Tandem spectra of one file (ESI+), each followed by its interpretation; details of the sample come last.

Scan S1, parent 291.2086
Medium, 5-25%: [93.0700 [C7H9+], 117.0571, 123.0823 [C8H11O+], 132.0819 [C9H10N+], 137.0485, 160.0758 [C10H10NO+], 179.0889, 210.1483 [C12H20NO2+ (C5H7N lost)]]
Strong, 25-100%: [170.1183 [C9H16NO2+], 178.0867 [C10H12NO2+]]
Interpretation: Tentative composition C17H27N2O2+. Retention time: 3.0 min.

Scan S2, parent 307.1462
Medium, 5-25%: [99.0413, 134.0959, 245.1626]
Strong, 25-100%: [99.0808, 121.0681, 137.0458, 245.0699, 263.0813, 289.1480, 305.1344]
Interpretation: Unassigned. Retention time: 3.0 min.

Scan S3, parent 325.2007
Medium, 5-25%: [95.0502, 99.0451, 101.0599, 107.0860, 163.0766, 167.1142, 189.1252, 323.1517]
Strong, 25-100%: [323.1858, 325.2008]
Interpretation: Fragments with one fitting formula: 107.0860 C8H11+. Retention time: 3.1 min.

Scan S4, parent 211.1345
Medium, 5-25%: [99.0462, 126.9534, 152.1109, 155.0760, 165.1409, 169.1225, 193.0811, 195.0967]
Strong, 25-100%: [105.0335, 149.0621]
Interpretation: Tentative composition C12H19O3+. Some main peaks are unassigned, so the spectrum may be mixed. Retention time: 2.8 min.

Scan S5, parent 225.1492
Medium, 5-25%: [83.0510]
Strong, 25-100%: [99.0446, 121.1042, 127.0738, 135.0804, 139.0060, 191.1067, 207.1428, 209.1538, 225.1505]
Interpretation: Tentative composition C13H21O3+. Some main peaks are unassigned, so the spectrum may be mixed. Retention time: 3.1 min.

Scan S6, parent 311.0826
Weak, 0-5%: [154.0612 [C6H8N3O2+ from *Nc1cc(OC)nc(OC)n1], 155.0698]
Medium, 5-25%: [92.0493 [C6H6N+ from *c1ccc(N)cc1], 108.0451 [C6H6NO+], 156.0129 [C6H6NO2S+ from *S(=O)(=O)c1ccc(N)cc1], 218.0260, 245.1055 [C12H13N4O2+ (H2O2S lost)], 309.1715]
Strong, 25-100%: [156.0778 [C6H10N3O2+ from *Nc1cc(OC)nc(OC)n1], 311.0829 [precursor]]
Interpretation: Likely Sulfadimethoxine, COc1cc(NS(=O)(=O)c2ccc(N)cc2)nc(OC)n1 (C12H14N4O4S, [M+H]+). Class: Benzene and substituted derivatives. Retention time: 3.2 min.
Ranked candidates for C12H14N4O4S [M+H]+: Sulfadimethoxine, COc1cc(NS(=O)(=O)c2ccc(N)cc2)nc(OC)n1: 77%; sulphamoprine, COc1cc(OC)nc(NS(=O)(=O)c2ccc(N)cc2)n1: 9%; Sulfadoxine, COc1ncnc(NS(=O)(=O)c2ccc(N)cc2)c1OC: 5%; other: 9%

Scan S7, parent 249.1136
Medium, 5-25%: [115.0531, 128.0628, 141.0685, 144.0571, 159.0826 [C11H11O+ (C3H6O3 lost)], 173.0615 [C11H9O2+ (C3H8O2 lost)], 204.0785, 205.0923]
Strong, 25-100%: [129.0702 [C10H9+], 249.1147 [precursor]]
Interpretation: Tentative composition C14H17O4+. Retention time: 2.8 min.

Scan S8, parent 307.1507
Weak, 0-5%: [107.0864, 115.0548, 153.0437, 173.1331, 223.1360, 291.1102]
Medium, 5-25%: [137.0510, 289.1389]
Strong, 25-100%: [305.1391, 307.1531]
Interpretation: Tentative composition C15H24NaO5+. A better scan would help confirm this. Retention time: 3.0 min.

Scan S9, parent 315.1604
Medium, 5-25%: [105.0330 [C7H5O+], 147.0833, 150.0620, 191.1080 [C12H15O2+], 237.0912 [C16H13O2+ (C3H10O2 lost)], 245.0732, 263.0872]
Strong, 25-100%: [107.0499 [C7H7O+], 133.0654 [C9H9O+], 149.0610 [C9H9O2+]]
Interpretation: [M+H]+ of C19H22O4; probably Platyphyllonol, O=C(CCc1ccc(O)cc1)CC(O)CCc1ccc(O)cc1 or a near isomer. Class: Diarylheptanoids. Retention time: 3.0 min.
Ranked candidates for C19H22O4 [M+H]+: Platyphyllonol, O=C(CCc1ccc(O)cc1)CC(O)CCc1ccc(O)cc1: 35%; other: 65%

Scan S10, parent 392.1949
Medium, 5-25%: [86.0963 [C5H12N+], 87.0440 [C4H7O2+], 167.0731, 172.0600, 189.0613 [C5H9N4O4+], 230.1424, 261.1545, 390.2211]
Strong, 25-100%: [260.1526 [C13H18N5O+], 392.1961 [precursor]]
Interpretation: Ion C18H26N5O5+, likely [M+H]+ of C18H25N5O5; structure open. Class: Purine nucleosides. A better scan would help confirm this. Retention time: 2.9 min.
Ranked candidates for C18H25N5O5 [M+H]+: CCCCCC(O)c1cnc2c3ncn(C4OC(CO)C(O)C4O)c3ncn12 (in silico): 17%; CCCCCC(O)C#Cc1nc(N)c2ncn(C3OC(CO)C(O)C3O)c2n1: 10%; other: 73%

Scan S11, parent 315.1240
Weak, 0-5%: [106.0377, 211.0808, 233.1196]
Medium, 5-25%: [105.0341 [C7H5O+ benzoyl], 107.0488 [C7H7O+ from *C(=O)c1ccccc1], 149.0293, 150.0646, 155.1101]
Strong, 25-100%: [133.0667 [C9H9O+], 149.0609 [C9H9O2+ from *CCOC(=O)c1ccccc1]]
Interpretation: Likely Diethylene glycol dibenzoate, O=C(OCCOCCOC(=O)c1ccccc1)c1ccccc1 (C18H18O5, [M+H]+). Retention time: 3.2 min.
Ranked candidates for C18H18O5 [M+H]+: Diethylene glycol dibenzoate, O=C(OCCOCCOC(=O)c1ccccc1)c1ccccc1: 86%; other: 14%

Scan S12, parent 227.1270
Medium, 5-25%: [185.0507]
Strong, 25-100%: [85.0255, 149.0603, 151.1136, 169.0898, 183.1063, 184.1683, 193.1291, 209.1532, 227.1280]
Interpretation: No confident match or formula. Retention time: 2.9 min.

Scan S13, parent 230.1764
Medium, 5-25%: [81.0722, 107.0868 [C8H11+], 119.0865 [C9H11+], 131.0909, 139.1026, 165.0925, 169.0829, 185.1753, 230.1791]
Strong, 25-100%: [184.1705 [C11H22NO+ (CH2O2 lost)]]
Interpretation: Ion C12H24NO3+, likely [M+H]+ of C12H23NO3; structure open. Class: Carboxylic acids and derivatives. Retention time: 2.9 min.

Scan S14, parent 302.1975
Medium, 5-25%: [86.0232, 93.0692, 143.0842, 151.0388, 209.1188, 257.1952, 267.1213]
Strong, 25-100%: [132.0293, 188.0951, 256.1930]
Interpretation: Ion formula C15H28NO5+; adduct and structure open. A better scan would help confirm this. Retention time: 3.0 min.

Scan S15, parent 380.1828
Weak, 0-5%: [109.0681, 121.0640, 149.0594 [C9H9O2+], 151.0683]
Medium, 5-25%: [150.0667 [C7H8N3O+], 249.1436]
Strong, 25-100%: [248.1407 [C13H18N3O2+ from *n1ccc2ncc(CC(=O)CCCCC)n2c1=O]]
Interpretation: Likely CCCCCC(=O)Cc1cnc2ccn(C3OC(CO)C(O)C3O)c(=O)n12 (C18H25N3O6, [M+H]+). Class: Pyrimidine nucleosides. Retention time: 3.0 min.
Ranked candidates for C18H25N3O6 [M+H]+: CCCCCC(=O)Cc1cnc2ccn(C3OC(CO)C(O)C3O)c(=O)n12: 76%; other: 24%

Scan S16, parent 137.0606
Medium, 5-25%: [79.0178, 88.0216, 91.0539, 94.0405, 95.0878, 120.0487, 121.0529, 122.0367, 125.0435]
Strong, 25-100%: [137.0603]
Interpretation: Ion C8H9O2+, likely [M+H]+ of C8H8O2; structure open. Retention time: 2.7 min.

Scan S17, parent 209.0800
Weak, 0-5%: [87.0426, 150.0970]
Medium, 5-25%: [95.0501 [C6H7O+], 99.0448 [C5H7O2+], 105.0363, 107.0850, 137.0630, 149.0612 [C9H9O2+ (H5NaO2 lost)], 169.1240]
Strong, 25-100%: [209.0797 [precursor]]
Interpretation: Tentative composition C9H14NaO4+. A better scan would help confirm this. Retention time: 2.8 min.

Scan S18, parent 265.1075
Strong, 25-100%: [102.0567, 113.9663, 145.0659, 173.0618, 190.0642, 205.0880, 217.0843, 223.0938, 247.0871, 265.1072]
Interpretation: Tentative composition C14H17O5+. Retention time: 3.2 min.

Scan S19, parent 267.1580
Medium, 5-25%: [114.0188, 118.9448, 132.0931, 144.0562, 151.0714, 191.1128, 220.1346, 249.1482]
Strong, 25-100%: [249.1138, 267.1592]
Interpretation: Tentative composition C15H23O4+. A better scan would help confirm this. Retention time: 2.8 min.

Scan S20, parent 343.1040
Medium, 5-25%: [81.0333 [C5H5O+], 105.0341 [C7H5O+], 123.0460 [C7H7O2+], 140.0483, 155.0733, 163.0760 [C10H11O2+], 182.0519, 325.0895, 341.1933]
Strong, 25-100%: [181.0501 [C9H9O4+]]
Interpretation: [M+H-H2O]+ of C15H20O10; a weak lead is COc1cc(C(=O)OCC2OC(O)C(O)C(O)C2O)cc(OC)c1O or something close to it. Class: Tannins. Retention time: 2.9 min.
Ranked candidates: COc1cc(C(=O)OCC2OC(O)C(O)C(O)C2O)cc(OC)c1O as [M+H-H2O]+: 52%; Benzoic acid + 1O, 2MeO, O-Hex, COc1cc(C(=O)OC2OC(CO)C(O)C(O)C2O)cc(OC)c1O as [M+H-H2O]+: 9%; COc1cc2cc(OC)c1OC1OC(COC2=O)C(O)C(O)C1O as [M+H]+: 3%; other: 36%

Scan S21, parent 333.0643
Weak, 0-5%: [105.0724, 125.0593, 143.0738]
Medium, 5-25%: [105.0336 [C7H5O+], 125.0978 [C8H13O+], 130.0669 [C9H8N+], 150.0630, 295.1570, 333.0671 [precursor]]
Strong, 25-100%: [149.0605 [C9H9O2+]]
Interpretation: [M+Na]+ of C12H14N4O4S; best candidate, uncertain: Sulfadimethoxine, COc1cc(NS(=O)(=O)c2ccc(N)cc2)nc(OC)n1. This ion alone may not settle the call. Retention time: 3.2 min.

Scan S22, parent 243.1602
Medium, 5-25%: [124.1129]
Strong, 25-100%: [99.0452 [C5H7O2+], 121.0654 [C8H9O+], 123.0814 [C8H11O+], 125.0957 [C8H13O+], 143.1085 [C8H15O2+], 165.0923 [C10H13O2+ (C3H10O2 lost)], 167.1078 [C10H15O2+ (C3H8O2 lost)], 191.1413, 227.1341]
Interpretation: Tentative composition C13H23O4+. Retention time: 2.9 min.

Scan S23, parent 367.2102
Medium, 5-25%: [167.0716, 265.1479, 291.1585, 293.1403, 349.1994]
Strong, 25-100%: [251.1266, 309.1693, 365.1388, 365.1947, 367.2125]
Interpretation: Tentative composition C18H32NaO6+. A better scan would help confirm this. Retention time: 3.1 min.

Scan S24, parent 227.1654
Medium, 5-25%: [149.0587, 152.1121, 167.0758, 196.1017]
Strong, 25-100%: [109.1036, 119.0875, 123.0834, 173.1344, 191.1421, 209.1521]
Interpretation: Tentative composition C13H23O3+. Some main peaks are unassigned, so the spectrum may be mixed. Retention time: 2.9 min.

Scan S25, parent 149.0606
Weak, 0-5%: [77.0378 [C6H5+ (C3H4O2 lost)], 81.0712, 88.0215, 91.0555 [C7H7+ (C2H2O2 lost)], 106.0388, 131.0820, 147.0639]
Medium, 5-25%: [123.0802]
Strong, 25-100%: [105.0334 [C7H5O+ (C2H4O lost)], 149.0612 [precursor]]
Interpretation: Ion C9H9O2+, likely [M+H]+ of C9H8O2; structure open. Retention time: 2.8 min.
Ranked candidates for C9H8O2 [M+H]+: 4,5-dimethylidene-3-prop-2-enylideneoxolan-2-one, C=CC=C1C(=C)C(=C)OC1=O: 5%; 5-phenyl-3H-dioxole, C1=C(c2ccccc2)OOC1: 4%; 2,4-benzodioxepine, C1=c2ccccc2=COCO1: 4%; Vinyl benzoate, C=COC(=O)c1ccccc1: 3%; other: 84%

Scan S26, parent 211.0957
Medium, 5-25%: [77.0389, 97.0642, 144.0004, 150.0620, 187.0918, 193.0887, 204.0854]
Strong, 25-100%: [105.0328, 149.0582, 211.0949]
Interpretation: Fragments with one fitting formula: 77.0389 C6H5+. Retention time: 3.0 min.

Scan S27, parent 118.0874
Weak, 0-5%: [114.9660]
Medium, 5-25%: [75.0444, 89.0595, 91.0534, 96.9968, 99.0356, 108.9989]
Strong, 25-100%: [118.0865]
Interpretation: Ion formula C5H12NO2+; adduct and structure open. Retention time: 3.2 min.

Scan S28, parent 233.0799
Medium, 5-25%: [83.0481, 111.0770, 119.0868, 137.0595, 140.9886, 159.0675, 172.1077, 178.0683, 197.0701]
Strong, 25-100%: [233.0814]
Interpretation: Tentative composition C11H14NaO4+. A better scan would help confirm this. Retention time: 3.0 min.

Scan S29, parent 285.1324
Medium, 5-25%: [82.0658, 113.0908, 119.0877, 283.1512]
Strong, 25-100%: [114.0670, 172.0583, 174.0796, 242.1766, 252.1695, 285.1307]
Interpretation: Ion formula C12H22NaO6+; adduct and structure open. This ion alone may not settle the call. Some main peaks are unassigned, so the spectrum may be mixed. Retention time: 2.9 min.

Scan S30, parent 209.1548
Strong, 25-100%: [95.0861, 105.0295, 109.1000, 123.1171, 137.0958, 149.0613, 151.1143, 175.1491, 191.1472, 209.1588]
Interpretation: Fragments with one fitting formula: 95.0861 C7H11+. Retention time: 3.0 min.

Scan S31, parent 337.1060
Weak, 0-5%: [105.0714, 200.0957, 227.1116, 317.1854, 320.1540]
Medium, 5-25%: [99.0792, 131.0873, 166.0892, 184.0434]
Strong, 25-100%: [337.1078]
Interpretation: Tentative composition C18H18NaO5+. This ion alone may not settle the call. Retention time: 2.8 min.

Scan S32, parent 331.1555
Medium, 5-25%: [105.0341 [C7H5O+], 150.0658, 165.0721 [C13H9+], 189.0907 [C12H13O2+], 255.1005 [C16H15O3+ (C3H8O2 lost)], 285.1126 [C17H17O4+ (C2H6O lost)]]
Strong, 25-100%: [137.0596 [C8H9O2+], 149.0618 [C9H9O2+], 151.0764 [C9H11O2+], 287.1300 [C17H19O4+ (C2H4O lost)]]
Interpretation: Ion C19H23O5+, likely [M+H]+ of C19H22O5; structure open. Retention time: 2.9 min.

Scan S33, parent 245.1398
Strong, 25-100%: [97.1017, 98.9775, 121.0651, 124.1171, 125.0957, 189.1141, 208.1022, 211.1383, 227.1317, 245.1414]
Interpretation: Fragments with one fitting formula: 97.1017 C7H13+. Retention time: 2.9 min.

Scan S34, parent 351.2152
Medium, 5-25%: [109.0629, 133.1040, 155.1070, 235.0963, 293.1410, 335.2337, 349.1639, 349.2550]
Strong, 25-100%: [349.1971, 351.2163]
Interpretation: Tentative composition C18H32NaO5+. A better scan would help confirm this. Retention time: 3.2 min.

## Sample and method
Species: Homo sapiens
Instrument: maXis
Extract: ethanol extraction
Material: stool
Recent antibiotic use: <1 week
Title: CMI - UVA Fecal Metabolomics 10.11.2018
